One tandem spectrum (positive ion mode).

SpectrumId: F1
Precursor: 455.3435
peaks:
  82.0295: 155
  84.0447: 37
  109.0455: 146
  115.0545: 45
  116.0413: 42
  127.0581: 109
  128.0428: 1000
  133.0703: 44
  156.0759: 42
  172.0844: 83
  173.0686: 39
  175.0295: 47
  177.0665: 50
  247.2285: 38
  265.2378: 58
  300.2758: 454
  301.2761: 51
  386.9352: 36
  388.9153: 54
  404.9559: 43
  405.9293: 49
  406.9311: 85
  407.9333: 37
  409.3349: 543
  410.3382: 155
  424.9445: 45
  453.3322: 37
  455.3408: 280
Mass differences fit CH2O2 to 409.3349. Low-mass fragments fit 82.0295 C4H4NO+. No formula scored well. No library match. RT 262 s.

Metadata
Organism or sample type: Rivulariaceae (cyanobacteria)
Acquired on: maXis
Method: C18 reversed phase LC-MS/MS, maXis Q-TOF, ESI
Data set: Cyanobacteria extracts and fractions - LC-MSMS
Tags: Rivulariaceae, Cyanobacteria
